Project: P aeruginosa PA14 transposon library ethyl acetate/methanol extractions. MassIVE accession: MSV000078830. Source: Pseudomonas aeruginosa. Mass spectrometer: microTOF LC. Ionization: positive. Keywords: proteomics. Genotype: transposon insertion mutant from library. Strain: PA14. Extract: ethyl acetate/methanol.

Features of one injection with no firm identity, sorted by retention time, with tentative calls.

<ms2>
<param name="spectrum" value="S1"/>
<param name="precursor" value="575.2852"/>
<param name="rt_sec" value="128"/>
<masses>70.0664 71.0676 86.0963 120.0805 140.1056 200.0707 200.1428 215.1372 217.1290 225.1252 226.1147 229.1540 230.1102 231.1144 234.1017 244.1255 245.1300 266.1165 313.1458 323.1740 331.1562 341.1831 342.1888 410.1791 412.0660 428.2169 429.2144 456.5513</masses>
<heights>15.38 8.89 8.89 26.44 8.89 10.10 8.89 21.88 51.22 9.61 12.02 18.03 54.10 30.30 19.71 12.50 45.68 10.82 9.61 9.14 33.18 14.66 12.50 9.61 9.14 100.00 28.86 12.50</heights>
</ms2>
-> Tentative composition C27H39N6O8+. A better scan would help confirm this. Estimated probability 0.69.
Ranked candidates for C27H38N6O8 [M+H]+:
  24% NC(=O)CCC(NC(=O)C1CCCN1C(=O)C1CCCN1C(=O)C(N)Cc1ccccc1)C(=O)NC(CO)C(=O)O
  76% something else
Assigned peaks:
  70.0664 C4H8N+
  86.0963 C5H12N+
  120.0805 C8H10N+
  200.0707 C12H10NO2+
  200.1428 C14H18N+
  217.1290 C8H17N4O3+
  226.1147 C5H16N5O5+
  229.1540 C11H21N2O3+
  234.1017 C15H12N3+
  244.1255 C5H18N5O6+
  429.2144 C22H29N4O5+ loss of C5H10N2O3

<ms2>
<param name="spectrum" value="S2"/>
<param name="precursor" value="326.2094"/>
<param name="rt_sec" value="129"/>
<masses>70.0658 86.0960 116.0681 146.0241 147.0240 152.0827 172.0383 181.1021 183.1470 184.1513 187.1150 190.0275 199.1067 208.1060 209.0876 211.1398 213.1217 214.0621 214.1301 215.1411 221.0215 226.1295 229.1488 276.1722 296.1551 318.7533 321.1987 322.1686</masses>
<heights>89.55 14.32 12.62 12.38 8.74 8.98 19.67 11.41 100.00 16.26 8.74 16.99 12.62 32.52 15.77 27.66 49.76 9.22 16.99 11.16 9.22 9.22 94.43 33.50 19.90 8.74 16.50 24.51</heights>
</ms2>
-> Tentative composition C16H28N3O4+. Estimated probability 0.59.
Ranked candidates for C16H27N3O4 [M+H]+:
  31% Ile-Pro-Pro, CCC(C)C(N)C(=O)N1CCCC1C(=O)N1CCCC1C(=O)O
  7% Leu-Pro-Pro, CC(C)CC(N)C(=O)N1CCCC1C(=O)N1CCCC1C(=O)O
  5% Pro-Ile-Pro, CCC(C)C(NC(=O)C1CCCN1)C(=O)N1CCCC1C(=O)O
  4% Pro-Leu-Pro, CC(C)CC(NC(=O)C1CCCN1)C(=O)N1CCCC1C(=O)O
  4% Pro-Pro-Ile, CCC(C)C(NC(=O)C1CCCN1C(=O)C1CCCN1)C(=O)O
  49% something else
Assigned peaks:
  70.0658 C4H8N+
  86.0960 C5H12N+
  152.0827 C7H10N3O+ loss of C9H18O3
  172.0383 C10H6NO2+ loss of C6H22N2O2
  181.1021 C14H13+ loss of C2H15N3O4
  183.1470 C10H19N2O+ loss of C6H9NO3
  199.1067 C9H15N2O3+ loss of C7H13NO
  208.1060 C10H14N3O2+ loss of C6H14O2
  213.1217 C10H17N2O3+ loss of C6H11NO
  276.1722 C15H22N3O2+ loss of CH6O2

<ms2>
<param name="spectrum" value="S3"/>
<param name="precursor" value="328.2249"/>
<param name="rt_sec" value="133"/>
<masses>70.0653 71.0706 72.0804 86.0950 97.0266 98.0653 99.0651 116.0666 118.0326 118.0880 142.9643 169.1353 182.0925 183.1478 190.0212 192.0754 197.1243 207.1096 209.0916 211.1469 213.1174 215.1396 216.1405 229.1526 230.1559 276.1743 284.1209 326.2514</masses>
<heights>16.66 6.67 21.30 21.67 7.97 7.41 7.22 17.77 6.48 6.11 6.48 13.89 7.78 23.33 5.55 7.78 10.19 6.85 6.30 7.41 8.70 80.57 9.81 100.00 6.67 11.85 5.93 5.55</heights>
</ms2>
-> Tentative composition C16H30N3O4+. Estimated probability 0.63.
Ranked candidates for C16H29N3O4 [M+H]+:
  20% CCC(C)C(NC(=O)C1CCCN1C(=O)C(N)C(C)C)C(=O)O
  10% Diprotin B, CC(C)CC(NC(=O)C1CCCN1C(=O)C(N)C(C)C)C(=O)O
  9% Ile-Pro-Val, CCC(C)C(N)C(=O)N1CCCC1C(=O)NC(C(=O)O)C(C)C
  61% something else
Assigned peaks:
  70.0653 C4H8N+
  72.0804 C4H10N+
  86.0950 C5H12N+
  118.0880 C5H12NO2+
  169.1353 C9H17N2O+ loss of C7H13NO3
  182.0925 C8H12N3O2+ loss of C8H18O2
  183.1478 C10H19N2O+ loss of C6H11NO3
  215.1396 C10H19N2O3+ loss of C6H11NO
  229.1526 C11H21N2O3+ loss of C5H9NO

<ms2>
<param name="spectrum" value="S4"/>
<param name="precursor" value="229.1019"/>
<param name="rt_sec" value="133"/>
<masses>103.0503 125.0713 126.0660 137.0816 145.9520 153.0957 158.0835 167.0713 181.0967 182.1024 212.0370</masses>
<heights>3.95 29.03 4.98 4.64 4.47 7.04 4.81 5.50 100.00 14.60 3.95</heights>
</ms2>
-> [M+H]+ of C10H16N2O2S; a weak lead is cyclo(methionylpropyl), CSCCC1NC(=O)C2CCCN2C1=O or something close to it. Estimated probability 0.57.
Ranked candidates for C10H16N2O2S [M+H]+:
  57% cyclo(methionylpropyl), CSCCC1NC(=O)C2CCCN2C1=O
  43% something else
Assigned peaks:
  125.0713 C6H9N2O+ loss of C4H8OS
  181.0967 C9H13N2O2+ loss of CH4S

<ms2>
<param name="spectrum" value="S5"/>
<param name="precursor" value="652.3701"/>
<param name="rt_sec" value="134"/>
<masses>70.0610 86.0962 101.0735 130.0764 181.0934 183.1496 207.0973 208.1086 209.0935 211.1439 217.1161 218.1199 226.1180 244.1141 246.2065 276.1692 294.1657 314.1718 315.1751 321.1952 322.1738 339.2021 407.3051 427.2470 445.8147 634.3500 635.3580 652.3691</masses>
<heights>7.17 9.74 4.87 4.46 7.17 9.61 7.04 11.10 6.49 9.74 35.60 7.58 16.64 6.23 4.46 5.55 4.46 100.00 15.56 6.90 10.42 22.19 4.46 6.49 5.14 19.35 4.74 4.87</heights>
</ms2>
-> Likely formula C30H49N7O9 ([M+H]+, ion C30H50N7O9+). Likely class: Polypeptides. Estimated probability 0.86.
Ranked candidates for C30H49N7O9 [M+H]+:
  13% CC(C)CC(NC(=O)C1CCCN1C(=O)C(N)CCC(N)=O)C(=O)N1CCCC1C(=O)N1CCCC1C(=O)NC(C(=O)O)C(C)O (in silico)
  87% something else
Assigned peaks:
  86.0962 C5H12N+
  181.0934 C4H13N4O4+
  183.1496 C10H19N2O+
  208.1086 C10H14N3O2+
  209.0935 C10H13N2O3+
  211.1439 C11H19N2O2+
  226.1180 C10H16N3O3+
  634.3500 C30H48N7O8+ loss of H2O
  652.3691 C30H50N7O9+ (precursor)

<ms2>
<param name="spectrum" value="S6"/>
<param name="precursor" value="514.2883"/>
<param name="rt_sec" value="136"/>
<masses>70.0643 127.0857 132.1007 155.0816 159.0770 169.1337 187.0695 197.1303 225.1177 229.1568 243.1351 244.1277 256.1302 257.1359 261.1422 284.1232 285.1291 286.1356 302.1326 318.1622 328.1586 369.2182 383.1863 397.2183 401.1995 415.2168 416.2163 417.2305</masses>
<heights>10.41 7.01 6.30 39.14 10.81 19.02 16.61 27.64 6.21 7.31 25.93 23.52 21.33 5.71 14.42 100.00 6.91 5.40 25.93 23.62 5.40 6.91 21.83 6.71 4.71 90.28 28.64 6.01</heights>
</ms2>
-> Likely formula C23H39N5O8 ([M+H]+, ion C23H40N5O8+). A better scan would help confirm this. Estimated probability 0.90.
Assigned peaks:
  70.0643 C4H8N+
  127.0857 C6H11N2O+
  155.0816 C7H11N2O2+
  159.0770 C6H11N2O3+
  169.1337 C9H17N2O+
  225.1177 C6H17N4O5+
  261.1422 C11H21N2O5+
  286.1356 C7H20N5O7+
  369.2182 C22H29N2O3+ loss of CH11N3O5
  401.1995 C17H29N4O7+ loss of C6H11NO
  415.2168 C18H31N4O7+ loss of C5H9NO
  417.2305 C18H33N4O7+ loss of C5H7NO

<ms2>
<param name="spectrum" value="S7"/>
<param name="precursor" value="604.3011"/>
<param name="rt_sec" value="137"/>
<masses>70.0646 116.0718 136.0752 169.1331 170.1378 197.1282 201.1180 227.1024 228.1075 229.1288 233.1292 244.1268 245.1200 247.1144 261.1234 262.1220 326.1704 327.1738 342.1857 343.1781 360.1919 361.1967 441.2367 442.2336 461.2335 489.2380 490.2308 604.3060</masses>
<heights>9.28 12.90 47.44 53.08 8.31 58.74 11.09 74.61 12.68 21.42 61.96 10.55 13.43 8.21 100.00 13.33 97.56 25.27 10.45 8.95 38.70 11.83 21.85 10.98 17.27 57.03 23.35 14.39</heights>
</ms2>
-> Likely beta-casochemotide-1, CC(C)C(NC(=O)C1CCCN1C(=O)C(N)Cc1ccc(O)cc1)C(=O)NC(CCC(=O)O)C(=O)N1CCCC1C(=O)O or a close isomer (C29H41N5O9, [M+H]+). Likely class: Polypeptides. Estimated probability 0.73.
Ranked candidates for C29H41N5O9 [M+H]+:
  73% beta-casochemotide-1, CC(C)C(NC(=O)C1CCCN1C(=O)C(N)Cc1ccc(O)cc1)C(=O)NC(CCC(=O)O)C(=O)N1CCCC1C(=O)O
  27% something else
Assigned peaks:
  70.0646 C4H8N+
  116.0718 C5H10NO2+
  136.0752 C8H10NO+
  169.1331 C9H17N2O+
  197.1282 C10H17N2O2+
  227.1024 C10H15N2O4+
  229.1288 C9H17N4O3+
  233.1292 C13H17N2O2+
  247.1144 C18H15O+
  261.1234 C14H17N2O3+
  262.1220 C18H16NO+
  342.1857 C12H28N3O8+
  461.2335 C24H33N2O7+ loss of C5H9N3O2
  489.2380 C24H33N4O7+ loss of C5H9NO2

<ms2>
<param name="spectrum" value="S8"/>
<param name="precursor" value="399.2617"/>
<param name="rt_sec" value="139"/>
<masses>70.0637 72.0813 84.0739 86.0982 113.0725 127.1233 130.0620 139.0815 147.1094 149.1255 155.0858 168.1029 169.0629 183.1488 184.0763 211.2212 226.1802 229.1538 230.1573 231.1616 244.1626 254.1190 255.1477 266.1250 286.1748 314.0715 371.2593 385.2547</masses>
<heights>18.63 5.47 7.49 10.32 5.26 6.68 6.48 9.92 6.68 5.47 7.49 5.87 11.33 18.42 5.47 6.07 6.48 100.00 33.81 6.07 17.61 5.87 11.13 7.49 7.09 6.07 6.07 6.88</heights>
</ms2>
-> Tentative composition C19H35N4O5+. Estimated probability 0.58.
Ranked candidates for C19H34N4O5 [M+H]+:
  19% CCC(C)C(NC(=O)C1CCCN1C(=O)C(NC(=O)C(C)N)C(C)C)C(=O)O
  81% something else
Assigned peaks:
  70.0637 C4H8N+
  72.0813 C4H10N+
  86.0982 C5H12N+
  113.0725 C5H9N2O+
  127.1233 C7H15N2+
  130.0620 C4H8N3O2+
  155.0858 C12H11+
  168.1029 C9H14NO2+
  183.1488 C10H19N2O+
  184.0763 C12H10NO+
  226.1802 C13H24NO2+ loss of C6H11N3O3
  229.1538 C11H21N2O3+ loss of C8H14N2O2
  244.1626 C11H22N3O3+ loss of C8H13NO2
  286.1748 C13H24N3O4+ loss of C6H11NO

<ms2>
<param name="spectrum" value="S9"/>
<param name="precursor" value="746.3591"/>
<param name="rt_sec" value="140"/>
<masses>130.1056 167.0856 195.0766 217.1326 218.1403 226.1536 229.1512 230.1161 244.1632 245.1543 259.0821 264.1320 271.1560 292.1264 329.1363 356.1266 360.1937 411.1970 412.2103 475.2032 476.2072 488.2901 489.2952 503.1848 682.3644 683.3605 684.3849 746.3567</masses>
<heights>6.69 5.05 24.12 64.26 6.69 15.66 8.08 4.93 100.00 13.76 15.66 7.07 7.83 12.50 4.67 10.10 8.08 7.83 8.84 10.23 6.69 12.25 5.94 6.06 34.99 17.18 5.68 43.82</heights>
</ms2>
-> Tentative composition C35H52N7O9S+. A better scan would help confirm this. Estimated probability 0.59.
Ranked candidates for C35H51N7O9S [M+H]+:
  12% CS(=O)CCC(NC(=O)C1CCC(=O)N1)C(=O)N1CCCC1C(=O)NC(Cc1ccccc1)C(=O)N1CCCC1C(=O)NC(CCCCN)C(=O)O (in silico)
  88% something else
Assigned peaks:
  195.0766 C9H11N2O3+
  217.1326 C13H17N2O+
  244.1632 C11H22N3O3+
  746.3567 C35H52N7O9S+ (precursor)

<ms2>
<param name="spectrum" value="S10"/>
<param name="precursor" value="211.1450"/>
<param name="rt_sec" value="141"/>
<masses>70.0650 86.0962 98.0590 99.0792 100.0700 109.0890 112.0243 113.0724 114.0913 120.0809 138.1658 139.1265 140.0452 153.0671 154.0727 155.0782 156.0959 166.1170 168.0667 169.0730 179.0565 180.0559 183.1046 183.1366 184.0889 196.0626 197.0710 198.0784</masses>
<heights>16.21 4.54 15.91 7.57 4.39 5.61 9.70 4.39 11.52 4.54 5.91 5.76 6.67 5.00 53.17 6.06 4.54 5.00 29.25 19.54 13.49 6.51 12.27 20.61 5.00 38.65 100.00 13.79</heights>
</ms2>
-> Tentative composition C11H19N2O2+. A better scan would help confirm this. Some main peaks are unassigned, so the spectrum may be mixed.

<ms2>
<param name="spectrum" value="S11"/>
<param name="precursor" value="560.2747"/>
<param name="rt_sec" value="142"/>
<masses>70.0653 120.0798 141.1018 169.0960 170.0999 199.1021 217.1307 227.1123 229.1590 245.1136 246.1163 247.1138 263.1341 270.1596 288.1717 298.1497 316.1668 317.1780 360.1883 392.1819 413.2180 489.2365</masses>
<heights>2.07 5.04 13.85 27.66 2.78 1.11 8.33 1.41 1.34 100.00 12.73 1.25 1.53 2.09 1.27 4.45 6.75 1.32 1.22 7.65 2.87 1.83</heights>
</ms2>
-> Likely CC(N)C(=O)N1CCCC1C(=O)NC(Cc1ccccc1)C(=O)N1CCCC1C(=O)NC(CCC(=O)O)C(=O)O or a close isomer (C27H37N5O8, [M+H]+). Likely class: Polypeptides. Estimated probability 0.77.
Ranked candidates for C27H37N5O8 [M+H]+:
  77% CC(N)C(=O)N1CCCC1C(=O)NC(Cc1ccccc1)C(=O)N1CCCC1C(=O)NC(CCC(=O)O)C(=O)O
  23% something else
Assigned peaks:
  120.0798 C8H10N+
  141.1018 C7H13N2O+
  169.0960 C8H13N2O2+
  217.1307 C8H17N4O3+
  245.1136 C10H17N2O5+

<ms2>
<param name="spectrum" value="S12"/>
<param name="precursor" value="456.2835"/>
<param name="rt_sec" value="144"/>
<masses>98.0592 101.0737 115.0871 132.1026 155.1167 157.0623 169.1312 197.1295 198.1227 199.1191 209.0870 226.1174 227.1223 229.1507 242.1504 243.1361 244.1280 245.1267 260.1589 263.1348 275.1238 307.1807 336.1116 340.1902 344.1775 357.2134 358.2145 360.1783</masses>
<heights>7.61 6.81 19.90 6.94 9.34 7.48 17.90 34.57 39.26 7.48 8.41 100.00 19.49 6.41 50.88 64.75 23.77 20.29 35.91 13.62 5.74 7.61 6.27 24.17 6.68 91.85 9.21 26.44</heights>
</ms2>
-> Tentative composition C21H38N5O6+. A better scan would help confirm this. Estimated probability 0.73.
Assigned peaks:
  98.0592 C5H8NO+
  115.0871 C5H11N2O+
  132.1026 C6H14NO2+
  157.0623 C6H9N2O3+
  197.1295 C10H17N2O2+
  198.1227 C9H16N3O2+
  199.1191 C8H15N4O2+
  209.0870 C5H13N4O5+
  226.1174 C10H16N3O3+
  242.1504 C11H20N3O3+
  244.1280 C10H18N3O4+
  260.1589 C11H22N3O4+ loss of C10H16N2O2
  263.1348 C9H19N4O5+ loss of C12H19NO
  275.1238 C11H19N2O6+ loss of C10H19N3
  307.1807 C20H23N2O+ loss of CH15N3O5
  344.1775 C15H26N3O6+ loss of C6H12N2
  357.2134 C16H29N4O5+ loss of C5H9NO

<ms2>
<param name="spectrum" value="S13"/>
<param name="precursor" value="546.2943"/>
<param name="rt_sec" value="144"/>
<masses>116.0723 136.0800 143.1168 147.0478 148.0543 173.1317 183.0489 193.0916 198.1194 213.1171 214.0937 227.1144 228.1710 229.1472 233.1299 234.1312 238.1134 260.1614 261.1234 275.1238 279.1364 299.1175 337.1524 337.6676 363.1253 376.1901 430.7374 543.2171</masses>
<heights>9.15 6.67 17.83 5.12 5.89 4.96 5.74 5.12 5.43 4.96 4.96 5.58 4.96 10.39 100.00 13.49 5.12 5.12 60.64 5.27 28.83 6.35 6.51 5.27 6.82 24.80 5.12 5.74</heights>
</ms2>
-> Tentative composition C27H40N5O7+. Estimated probability 0.58.
Ranked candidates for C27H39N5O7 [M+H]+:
  31% CC(N)C(=O)NC(C(=O)N1CCCC1C(=O)NC(Cc1ccc(O)cc1)C(=O)N1CCCC1C(=O)O)C(C)C
  4% CC(NC(=O)C(NC(=O)C(Cc1ccc(O)cc1)NC(=O)C1CCCN1)C(C)C)C(=O)N1CCCC1C(=O)O (in silico)
  65% something else
Assigned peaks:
  116.0723 C5H10NO2+
  143.1168 C7H15N2O+
  173.1317 C13H17+
  183.0489 C5H11O7+
  193.0916 C5H13N4O4+
  213.1171 C5H17N4O5+
  228.1710 C11H22N3O2+
  229.1472 C13H17N4+
  238.1134 C6H16N5O5+
  261.1234 C14H17N2O3+
  275.1238 C11H19N2O6+
  299.1175 C20H15N2O+

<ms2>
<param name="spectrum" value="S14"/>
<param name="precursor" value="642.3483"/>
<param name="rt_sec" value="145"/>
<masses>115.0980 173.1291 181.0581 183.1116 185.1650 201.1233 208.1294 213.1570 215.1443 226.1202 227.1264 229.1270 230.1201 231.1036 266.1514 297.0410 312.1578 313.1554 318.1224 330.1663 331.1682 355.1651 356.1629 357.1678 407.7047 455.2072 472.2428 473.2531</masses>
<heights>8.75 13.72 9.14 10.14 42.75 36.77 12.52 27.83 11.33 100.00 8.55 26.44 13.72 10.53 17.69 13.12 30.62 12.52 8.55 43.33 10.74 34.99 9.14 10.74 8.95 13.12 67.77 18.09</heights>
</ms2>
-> Tentative composition C28H48N7O10+. A better scan would help confirm this. Estimated probability 0.75.
Assigned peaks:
  115.0980 C4H11N4+
  173.1291 C8H17N2O2+
  183.1116 C9H15N2O2+
  185.1650 C10H21N2O+
  201.1233 C9H17N2O3+
  215.1443 C15H19O+
  355.1651 C15H23N4O6+
  356.1629 C12H26N3O9+

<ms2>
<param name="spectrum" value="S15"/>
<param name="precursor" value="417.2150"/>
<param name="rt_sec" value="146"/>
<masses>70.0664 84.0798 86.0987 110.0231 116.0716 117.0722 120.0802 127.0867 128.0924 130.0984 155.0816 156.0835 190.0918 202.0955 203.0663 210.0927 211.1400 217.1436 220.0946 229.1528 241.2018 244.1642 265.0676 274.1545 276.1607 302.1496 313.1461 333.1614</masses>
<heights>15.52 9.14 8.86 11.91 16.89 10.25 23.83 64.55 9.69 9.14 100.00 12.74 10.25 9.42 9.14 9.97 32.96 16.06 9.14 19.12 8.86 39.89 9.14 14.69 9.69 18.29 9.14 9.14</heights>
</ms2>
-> Tentative composition C21H29N4O5+. Estimated probability 0.58.
Ranked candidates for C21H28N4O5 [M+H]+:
  9% NC(Cc1ccccc1)C(=O)N1CCCC1C(=O)NCC(=O)N1CCCC1C(=O)O
  5% NCC(=O)N1CCCC1C(=O)NC(Cc1ccccc1)C(=O)N1CCCC1C(=O)O (in silico)
  3% CC=C(NC(=O)C(C)N)C(=O)NC(Cc1ccccc1)C(=O)N1CCCC1C(=O)O (in silico)
  83% something else
Assigned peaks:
  70.0664 C4H8N+
  84.0798 C5H10N+
  110.0231 C5H4NO2+
  116.0716 C5H10NO2+
  120.0802 C8H10N+
  127.0867 C6H11N2O+
  130.0984 C5H12N3O+
  155.0816 C7H11N2O2+
  202.0955 C11H12N3O+
  203.0663 C7H11N2O5+
  210.0927 C14H12NO+
  211.1400 C6H19N4O4+
  229.1528 C11H21N2O3+ loss of C10H8N2O2
  244.1642 C11H22N3O3+ loss of C10H7NO2
  274.1545 C15H20N3O2+ loss of C6H9NO3
  276.1607 C16H22NO3+ loss of C5H7N3O2
  302.1496 C16H20N3O3+ loss of C5H9NO2

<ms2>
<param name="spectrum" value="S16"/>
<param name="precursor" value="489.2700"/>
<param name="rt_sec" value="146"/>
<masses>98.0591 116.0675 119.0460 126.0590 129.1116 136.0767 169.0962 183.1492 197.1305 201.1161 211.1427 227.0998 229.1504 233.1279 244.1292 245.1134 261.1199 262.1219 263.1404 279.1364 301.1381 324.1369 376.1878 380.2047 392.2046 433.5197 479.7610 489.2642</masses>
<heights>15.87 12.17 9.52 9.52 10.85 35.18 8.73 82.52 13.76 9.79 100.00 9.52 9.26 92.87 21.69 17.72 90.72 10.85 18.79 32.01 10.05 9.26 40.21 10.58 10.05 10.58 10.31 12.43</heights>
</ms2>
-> [M+H]+ of C25H36N4O6; a weak lead is CC(C)CC(N)C(=O)N1CCCC1C(=O)NC(Cc1ccc(O)cc1)C(=O)N1CCCC1C(=O)O or something close to it. Estimated probability 0.52.
Ranked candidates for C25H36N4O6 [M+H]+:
  38% CC(C)CC(N)C(=O)N1CCCC1C(=O)NC(Cc1ccc(O)cc1)C(=O)N1CCCC1C(=O)O
  6% CCC(C)C(N)C(=O)N1CCCC1C(=O)NC(Cc1ccc(O)cc1)C(=O)N1CCCC1C(=O)O (in silico)
  56% something else
Assigned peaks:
  98.0591 C5H8NO+
  119.0460 C3H7N2O3+
  129.1116 C5H13N4+
  136.0767 C8H10NO+
  169.0962 C8H13N2O2+
  183.1492 C10H19N2O+
  211.1427 C11H19N2O2+
  227.0998 C5H15N4O6+
  233.1279 C13H17N2O2+
  244.1292 C10H18N3O4+
  245.1134 C10H17N2O5+
  261.1199 C9H17N4O5+
  301.1381 C13H21N2O6+ loss of C12H16N2
  380.2047 C20H30NO6+ loss of C5H7N3
  392.2046 C21H30NO6+ loss of C4H7N3

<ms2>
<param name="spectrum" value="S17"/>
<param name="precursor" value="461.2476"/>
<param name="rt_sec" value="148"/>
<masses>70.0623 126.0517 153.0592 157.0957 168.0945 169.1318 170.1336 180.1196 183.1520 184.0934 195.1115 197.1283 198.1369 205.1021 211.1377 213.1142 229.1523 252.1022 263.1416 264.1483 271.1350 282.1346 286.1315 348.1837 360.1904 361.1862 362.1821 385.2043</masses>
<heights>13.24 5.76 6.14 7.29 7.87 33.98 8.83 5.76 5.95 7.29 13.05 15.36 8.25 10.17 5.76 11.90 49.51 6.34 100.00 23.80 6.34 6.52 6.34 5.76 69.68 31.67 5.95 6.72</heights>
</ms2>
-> Likely formula C20H36N4O6S ([M+H]+, ion C20H37N4O6S+). A better scan would help confirm this. Estimated probability 0.76.
Ranked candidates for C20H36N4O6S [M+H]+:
  9% CCC(C)C(NC(=O)C1CCCN1C(=O)C(CCSC)NC(=O)C(N)C(C)O)C(=O)O (in silico)
  4% CSCCC(NC(=O)C(N)C(C)O)C(=O)N1CCCC1C(=O)NC(CC(C)C)C(=O)O (in silico)
  87% something else
Assigned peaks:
  153.0592 C5H13O3S+
  157.0957 C7H13N2O2+
  169.1318 C9H17N2O+
  184.0934 C4H14N3O5+
  195.1115 C10H15N2O2+
  197.1283 C10H17N2O2+
  211.1377 C6H19N4O4+
  229.1523 C11H21N2O3+
  264.1483 C17H18N3+ loss of C3H19NO6S
  360.1904 C19H26N3O4+ loss of CH11NO2S

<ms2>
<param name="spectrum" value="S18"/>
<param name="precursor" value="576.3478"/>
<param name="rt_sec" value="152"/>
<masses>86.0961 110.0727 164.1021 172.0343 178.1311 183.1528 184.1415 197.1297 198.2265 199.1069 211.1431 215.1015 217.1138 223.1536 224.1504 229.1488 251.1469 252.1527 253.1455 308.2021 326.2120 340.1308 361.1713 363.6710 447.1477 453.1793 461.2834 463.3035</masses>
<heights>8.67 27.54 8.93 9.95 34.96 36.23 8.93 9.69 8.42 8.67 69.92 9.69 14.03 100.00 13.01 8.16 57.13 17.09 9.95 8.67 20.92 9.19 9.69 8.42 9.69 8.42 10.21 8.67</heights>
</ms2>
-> Tentative composition C28H46N7O6+. Estimated probability 0.58.
Ranked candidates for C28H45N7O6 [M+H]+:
  16% CC(C)CC(NC(=O)C1CCCN1C(=O)C(CC(C)C)NC(=O)C(N)Cc1cnc[nH]1)C(=O)N1CCCC1C(=O)O
  8% CC(C)CC(N)C(=O)NC(Cc1cnc[nH]1)C(=O)N1CCCC1C(=O)NC(CC(C)C)C(=O)N1CCCC1C(=O)O (in silico)
  76% something else
Assigned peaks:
  86.0961 C5H12N+
  164.1021 C5H14N3O3+
  172.0343 C5H6N3O4+
  197.1297 C10H17N2O2+
  199.1069 C9H15N2O3+
  211.1431 C11H19N2O2+
  461.2834 C23H37N6O4+ loss of C5H9NO2

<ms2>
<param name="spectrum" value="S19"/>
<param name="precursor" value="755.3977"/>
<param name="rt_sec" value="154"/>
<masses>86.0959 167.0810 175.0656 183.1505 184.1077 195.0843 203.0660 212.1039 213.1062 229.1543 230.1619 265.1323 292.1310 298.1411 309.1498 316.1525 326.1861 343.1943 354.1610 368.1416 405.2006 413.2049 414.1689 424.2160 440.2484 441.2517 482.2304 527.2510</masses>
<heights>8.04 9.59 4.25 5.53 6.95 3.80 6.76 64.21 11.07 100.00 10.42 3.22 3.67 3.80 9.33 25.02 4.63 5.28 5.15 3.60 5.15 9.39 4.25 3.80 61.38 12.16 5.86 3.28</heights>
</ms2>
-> Likely formula C33H54N8O12 ([M+H]+, ion C33H55N8O12+). Estimated probability 0.87.
Assigned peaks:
  86.0959 C5H12N+
  167.0810 C8H11N2O2+
  183.1505 C10H19N2O+
  184.1077 C8H14N3O2+
  212.1039 C9H14N3O3+
  230.1619 C9H20N5O2+
